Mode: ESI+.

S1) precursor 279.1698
(86.0969 24) = C5H12N+
(87.0981 2)
(103.0549 8) = C8H7+
(105.0692 2)
(119.0867 3)
(120.0808 100) = C8H10N+
(121.0839 15)
(137.0951 3)
(166.0857 8) = C9H12NO2+
Interpretation: Tentatively H-Phe-Leu-OH, CC(C)CC(NC(=O)C(N)Cc1ccccc1)C(=O)O or a related isomer (C15H22N2O3, [M+H]+). Likely class: Carboxylic acids and derivatives. (p = 0.55). RT = 3.6 min

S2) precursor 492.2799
(70.0655 13) = C4H8N+
(86.0960 29) = C5H12N+
(157.1336 26) = C8H17N2O+
(175.1182 40) = C6H15N4O2+
(183.1485 50) = C10H19N2O+
(185.1275 16) = C9H17N2O2+
(211.1441 15) = C11H19N2O2+
(274.1886 100) = C14H25N3NaO+
(275.1894 17)
(400.2197 21)
Interpretation: Tentative composition C22H39N5NaO6+. The call may need more than this one scan. (p = 0.73). RT = 3.6 min

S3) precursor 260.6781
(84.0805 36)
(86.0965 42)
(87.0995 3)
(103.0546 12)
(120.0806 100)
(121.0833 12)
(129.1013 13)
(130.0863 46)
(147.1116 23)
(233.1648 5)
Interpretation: No confident formula. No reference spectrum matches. RT = 3.6 min

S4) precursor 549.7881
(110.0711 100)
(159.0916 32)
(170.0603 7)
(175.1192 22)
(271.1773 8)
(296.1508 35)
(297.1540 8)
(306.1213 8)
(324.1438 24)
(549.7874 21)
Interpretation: Small ions: 159.0916 C10H11N2+, 110.0711 C5H8N3+. Often a marker: 159.0916 (tryptophan immonium), 110.0711 (histidine immonium); isomers are possible. No confident formula. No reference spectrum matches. RT = 3.7 min

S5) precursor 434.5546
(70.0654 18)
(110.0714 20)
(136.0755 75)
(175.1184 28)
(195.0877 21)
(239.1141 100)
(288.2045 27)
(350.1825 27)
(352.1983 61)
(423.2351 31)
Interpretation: Small ions: 136.0755 C8H10NO+, 110.0714 C5H8N3+, 70.0654 C4H8N+. Often a marker: 136.0755 (tyrosine immonium), 110.0714 (histidine immonium), 70.0654 (proline immonium); isomers are possible. No confident formula. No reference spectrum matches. RT = 3.5 min

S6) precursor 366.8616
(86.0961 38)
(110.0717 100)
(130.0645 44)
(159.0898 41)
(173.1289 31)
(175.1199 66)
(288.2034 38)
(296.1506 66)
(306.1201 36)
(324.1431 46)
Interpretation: Small ions: 130.0645 C9H8N+, 86.0961 C5H12N+. Often a marker: 130.0645 (indole methylene), 86.0961 (leucine or isoleucine immonium); isomers are possible. No confident formula. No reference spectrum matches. RT = 3.7 min

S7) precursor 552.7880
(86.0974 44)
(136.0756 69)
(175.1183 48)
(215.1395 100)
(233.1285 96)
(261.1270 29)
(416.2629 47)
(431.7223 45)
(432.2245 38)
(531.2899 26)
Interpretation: Small ions: 136.0756 C8H10NO+. Often a marker: 136.0756 (tyrosine immonium); isomers are possible. No confident formula. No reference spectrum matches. RT = 3.6 min

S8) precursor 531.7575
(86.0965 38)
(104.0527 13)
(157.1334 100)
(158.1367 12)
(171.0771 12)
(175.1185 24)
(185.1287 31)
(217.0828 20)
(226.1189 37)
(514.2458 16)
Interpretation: Small ions: 157.1334 C8H17N2O+, 86.0965 C5H12N+. Often a marker: 86.0965 (leucine or isoleucine immonium); isomers are possible. No confident formula. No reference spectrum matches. RT = 3.7 min

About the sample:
Species: Homo sapiens
Mass spectrometer: maXis
Sample: clinical group: depression; method: C18 reverse phase, positive ESI, Bruker maXis Impact HD; material: blood plasma; extract: ethanol-water (9:1)
Study: U19 - HNRC Plasma HIV and Depression - Updated Project - ReDU
Keywords: HNRC, Plasma, HIV, Depression
